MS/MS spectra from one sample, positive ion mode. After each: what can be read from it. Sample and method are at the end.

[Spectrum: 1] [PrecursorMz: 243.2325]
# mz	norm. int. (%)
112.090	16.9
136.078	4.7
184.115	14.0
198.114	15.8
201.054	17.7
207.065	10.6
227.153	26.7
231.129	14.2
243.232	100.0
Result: Ion formula probably C15H31O2+. This scan alone may not settle the call. Retention 1.7 min.

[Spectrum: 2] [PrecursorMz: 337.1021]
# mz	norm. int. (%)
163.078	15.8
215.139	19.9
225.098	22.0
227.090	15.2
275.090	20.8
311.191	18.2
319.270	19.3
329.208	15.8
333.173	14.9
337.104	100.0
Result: Ion formula probably C18H18NaO5+. This ion alone may not settle the call. Much of the strong signal is not assigned to this ion. Retention 1.7 min.

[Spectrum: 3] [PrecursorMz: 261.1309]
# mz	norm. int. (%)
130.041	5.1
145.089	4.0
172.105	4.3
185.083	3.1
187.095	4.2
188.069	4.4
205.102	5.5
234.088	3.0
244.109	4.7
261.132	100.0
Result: The ion is C10H22NaO6+. This ion alone may not settle the call. Retention 1.8 min.

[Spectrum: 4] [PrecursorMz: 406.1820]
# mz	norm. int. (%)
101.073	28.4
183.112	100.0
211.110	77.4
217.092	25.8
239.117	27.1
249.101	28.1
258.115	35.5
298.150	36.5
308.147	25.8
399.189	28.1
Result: Ion formula probably C21H28NO7+. This scan alone may not settle the call. Much of the strong signal is not assigned to this ion. Retention 1.8 min.

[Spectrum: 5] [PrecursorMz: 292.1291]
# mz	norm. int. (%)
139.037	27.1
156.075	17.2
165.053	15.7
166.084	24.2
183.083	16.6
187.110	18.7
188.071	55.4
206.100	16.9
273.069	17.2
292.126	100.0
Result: The ion is C14H18N3O4+. This scan alone may not settle the call. Retention 1.9 min.

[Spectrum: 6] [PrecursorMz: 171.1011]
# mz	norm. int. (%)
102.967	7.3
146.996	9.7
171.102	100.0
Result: Ion formula probably C9H15O3+. This scan alone may not settle the call. Retention 1.9 min.

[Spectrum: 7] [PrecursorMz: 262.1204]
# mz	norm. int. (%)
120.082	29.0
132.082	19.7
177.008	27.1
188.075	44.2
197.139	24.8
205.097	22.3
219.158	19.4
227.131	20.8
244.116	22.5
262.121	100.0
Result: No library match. No formula scored well. Retention 2.0 min.

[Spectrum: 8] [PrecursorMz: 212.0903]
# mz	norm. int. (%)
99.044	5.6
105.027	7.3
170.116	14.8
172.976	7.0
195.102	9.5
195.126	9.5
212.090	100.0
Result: Ion formula probably C8H15NNaO4+. This scan alone may not settle the call. Retention 2.0 min.

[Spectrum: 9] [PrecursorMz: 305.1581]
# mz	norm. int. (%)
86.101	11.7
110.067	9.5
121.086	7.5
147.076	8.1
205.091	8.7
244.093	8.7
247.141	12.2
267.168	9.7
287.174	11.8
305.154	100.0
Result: Ion formula probably C12H26NaO7+. This ion alone may not settle the call. Retention 2.0 min.

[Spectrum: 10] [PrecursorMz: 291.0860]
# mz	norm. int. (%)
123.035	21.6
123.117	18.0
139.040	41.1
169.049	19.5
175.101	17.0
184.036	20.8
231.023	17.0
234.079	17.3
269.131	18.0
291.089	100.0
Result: Ion C15H15O6+, likely [M+H]+ of C15H14O6; structure open. Retention 2.1 min.

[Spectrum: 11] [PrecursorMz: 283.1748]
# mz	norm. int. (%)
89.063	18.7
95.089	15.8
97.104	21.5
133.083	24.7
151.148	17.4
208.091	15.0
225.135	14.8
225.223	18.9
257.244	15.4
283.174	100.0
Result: The ion is C12H27O7+. This scan alone may not settle the call. Much of the strong signal is not assigned to this ion. Retention 2.1 min.

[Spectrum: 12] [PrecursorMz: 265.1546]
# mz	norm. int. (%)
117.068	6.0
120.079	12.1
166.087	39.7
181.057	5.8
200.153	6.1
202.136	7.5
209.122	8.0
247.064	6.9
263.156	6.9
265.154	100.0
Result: Ion formula probably C14H21N2O3+. Retention 2.1 min.

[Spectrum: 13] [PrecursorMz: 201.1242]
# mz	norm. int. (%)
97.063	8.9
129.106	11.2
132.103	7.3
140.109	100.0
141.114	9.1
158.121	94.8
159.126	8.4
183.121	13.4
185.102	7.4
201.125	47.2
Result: The ion is C9H17N2O3+. This scan alone may not settle the call. Much of the strong signal is not assigned to this ion. Retention 2.1 min.

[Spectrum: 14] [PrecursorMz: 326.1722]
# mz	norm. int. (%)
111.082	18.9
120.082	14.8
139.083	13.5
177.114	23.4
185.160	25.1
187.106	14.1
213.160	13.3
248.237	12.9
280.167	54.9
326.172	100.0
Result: Ion formula probably C20H24NO3+. This scan alone may not settle the call. Retention 2.1 min.

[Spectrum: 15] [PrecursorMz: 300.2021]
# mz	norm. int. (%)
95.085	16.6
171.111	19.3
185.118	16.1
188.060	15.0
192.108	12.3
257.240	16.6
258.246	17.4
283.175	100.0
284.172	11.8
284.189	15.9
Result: The ion is C12H30NO7+. This scan alone may not settle the call. Retention 2.1 min.

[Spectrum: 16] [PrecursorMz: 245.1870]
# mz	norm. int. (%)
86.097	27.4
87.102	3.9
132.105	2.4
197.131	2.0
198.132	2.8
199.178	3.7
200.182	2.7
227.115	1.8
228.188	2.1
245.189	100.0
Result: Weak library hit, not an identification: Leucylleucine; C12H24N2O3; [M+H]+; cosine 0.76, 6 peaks. Candidate ion formulas, none certain: C12H25N2O3+ 0.11. Fragments with one fitting formula: 86.097 C5H12N+. Often a marker: 86.097 (leucine or isoleucine immonium); isomers are possible. Retention 2.3 min.

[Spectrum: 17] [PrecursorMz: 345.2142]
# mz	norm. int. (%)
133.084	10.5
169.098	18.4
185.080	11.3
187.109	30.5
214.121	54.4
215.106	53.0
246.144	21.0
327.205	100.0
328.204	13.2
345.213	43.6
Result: Ion formula probably C14H33O9+. This ion alone may not settle the call. Retention 2.3 min.

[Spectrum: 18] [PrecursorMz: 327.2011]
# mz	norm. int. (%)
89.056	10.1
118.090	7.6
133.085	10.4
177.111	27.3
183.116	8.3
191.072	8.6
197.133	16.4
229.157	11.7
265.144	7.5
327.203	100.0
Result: Tentatively heptaethylene glycol, OCCOCCOCCOCCOCCOCCOCCO (C14H30O8, [M+H]+). Retention 2.3 min.

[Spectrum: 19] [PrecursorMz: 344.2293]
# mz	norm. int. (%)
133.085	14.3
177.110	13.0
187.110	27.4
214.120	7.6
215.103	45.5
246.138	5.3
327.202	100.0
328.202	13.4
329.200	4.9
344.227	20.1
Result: Tentatively heptaethylene glycol, OCCOCCOCCOCCOCCOCCOCCO (C14H30O8, [M+NH4]+). This scan alone may not settle the call. (p = 0.55). Retention 2.3 min.
Ranked candidates for C14H30O8 [M+NH4]+: heptaethylene glycol, OCCOCCOCCOCCOCCOCCOCCO: 55%; other: 45%
Assigned peaks: 133.085 C6H13O3+; 327.202 C14H31O8+; 344.227 precursor

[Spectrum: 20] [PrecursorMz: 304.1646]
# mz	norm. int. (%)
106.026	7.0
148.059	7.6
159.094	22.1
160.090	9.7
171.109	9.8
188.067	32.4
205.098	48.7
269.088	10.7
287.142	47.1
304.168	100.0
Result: Tentatively Val-trp, CC(C)C(N)C(=O)NC(Cc1c[nH]c2ccccc12)C(=O)O or a related isomer (C16H21N3O3, [M+H]+). Retention 2.3 min.

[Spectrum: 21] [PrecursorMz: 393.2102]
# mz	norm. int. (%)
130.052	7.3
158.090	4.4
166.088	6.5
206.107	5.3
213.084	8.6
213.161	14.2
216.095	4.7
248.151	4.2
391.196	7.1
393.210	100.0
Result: The ion is C16H34NaO9+. This ion alone may not settle the call. Retention 2.3 min.

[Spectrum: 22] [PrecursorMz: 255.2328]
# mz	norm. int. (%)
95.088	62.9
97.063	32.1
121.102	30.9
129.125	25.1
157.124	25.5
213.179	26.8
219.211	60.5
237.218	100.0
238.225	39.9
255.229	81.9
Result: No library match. No formula scored well. Neutral losses: 2 H2O to 219.211. Retention 2.3 min.

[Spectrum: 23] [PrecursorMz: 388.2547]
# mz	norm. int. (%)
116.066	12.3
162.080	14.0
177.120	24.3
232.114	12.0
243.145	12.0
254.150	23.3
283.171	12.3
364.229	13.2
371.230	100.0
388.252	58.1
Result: The ion is C16H38NO9+. This scan alone may not settle the call. Retention 2.4 min.

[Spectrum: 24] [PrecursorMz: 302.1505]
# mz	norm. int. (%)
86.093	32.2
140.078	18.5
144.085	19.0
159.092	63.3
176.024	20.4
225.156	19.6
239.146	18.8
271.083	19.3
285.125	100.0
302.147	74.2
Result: The ion is C16H20N3O3+. This scan alone may not settle the call. Retention 2.4 min.

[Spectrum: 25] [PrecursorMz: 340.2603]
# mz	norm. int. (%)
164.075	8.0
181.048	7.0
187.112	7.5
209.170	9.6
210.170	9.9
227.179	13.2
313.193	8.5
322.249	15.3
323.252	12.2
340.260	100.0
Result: Ion formula probably C18H34N3O3+. This scan alone may not settle the call. Retention 2.5 min.

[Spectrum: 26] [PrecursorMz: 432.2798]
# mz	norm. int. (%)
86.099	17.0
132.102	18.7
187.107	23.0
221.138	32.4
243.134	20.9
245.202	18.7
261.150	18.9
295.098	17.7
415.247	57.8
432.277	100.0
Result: The ion is C18H42NO10+. This scan alone may not settle the call. Retention 2.5 min.

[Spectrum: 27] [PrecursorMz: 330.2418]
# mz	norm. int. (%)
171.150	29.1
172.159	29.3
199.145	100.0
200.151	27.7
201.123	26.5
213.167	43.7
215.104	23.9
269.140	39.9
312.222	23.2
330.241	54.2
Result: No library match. No formula scored well. Fragments with one fitting formula: 171.150 C9H19N2O+. Retention 2.5 min.

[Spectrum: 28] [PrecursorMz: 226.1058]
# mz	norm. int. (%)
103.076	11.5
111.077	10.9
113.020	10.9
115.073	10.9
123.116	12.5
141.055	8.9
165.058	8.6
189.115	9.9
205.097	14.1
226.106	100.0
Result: Ion formula probably C9H17NNaO4+. This ion alone may not settle the call. Retention 2.5 min.

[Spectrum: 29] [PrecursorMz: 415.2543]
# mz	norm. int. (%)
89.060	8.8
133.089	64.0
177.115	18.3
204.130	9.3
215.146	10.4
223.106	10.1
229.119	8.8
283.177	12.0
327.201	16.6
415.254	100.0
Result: Ion formula probably C18H39O10+. Retention 2.5 min.

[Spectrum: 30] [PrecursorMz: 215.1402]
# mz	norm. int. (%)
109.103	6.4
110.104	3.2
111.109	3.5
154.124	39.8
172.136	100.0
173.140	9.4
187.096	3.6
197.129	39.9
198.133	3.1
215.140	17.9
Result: Ion formula probably C10H19N2O3+. This scan alone may not settle the call. Much of the strong signal is not assigned to this ion. Retention 2.6 min.

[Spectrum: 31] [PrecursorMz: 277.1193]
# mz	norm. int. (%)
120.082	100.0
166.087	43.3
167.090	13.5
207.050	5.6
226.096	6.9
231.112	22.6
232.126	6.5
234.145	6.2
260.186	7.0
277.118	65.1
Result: Ion formula probably C14H17N2O4+. (p = 0.60). Retention 2.6 min.
Assigned peaks: 120.082 C8H10N+; 166.087 C9H12NO2+; 231.112 C13H15N2O2+; 277.118 precursor

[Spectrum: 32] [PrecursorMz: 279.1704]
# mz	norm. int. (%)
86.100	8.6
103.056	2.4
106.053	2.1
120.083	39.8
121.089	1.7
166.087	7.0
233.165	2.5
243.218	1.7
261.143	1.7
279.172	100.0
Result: The ion is C15H23N2O3+. This scan alone may not settle the call. Retention 2.6 min.

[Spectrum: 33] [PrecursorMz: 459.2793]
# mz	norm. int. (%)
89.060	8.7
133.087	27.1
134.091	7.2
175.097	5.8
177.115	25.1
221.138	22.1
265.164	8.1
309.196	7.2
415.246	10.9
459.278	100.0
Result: The ion is C20H43O11+. Retention 2.7 min.

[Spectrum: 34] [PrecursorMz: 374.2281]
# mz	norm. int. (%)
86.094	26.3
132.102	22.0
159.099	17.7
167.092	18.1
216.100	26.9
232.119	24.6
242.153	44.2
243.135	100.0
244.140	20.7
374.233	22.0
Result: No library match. Candidate ion formulas, none certain: C17H32N3O6+ 0.39. Retention 2.7 min.

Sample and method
Sample origin: Homo sapiens
MS platform: maXis
Preparation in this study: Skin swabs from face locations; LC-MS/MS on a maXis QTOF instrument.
Material: facial skin swab
Time: day 14, 0 hours after use
Treatment: Colgate facial cleanser
Project: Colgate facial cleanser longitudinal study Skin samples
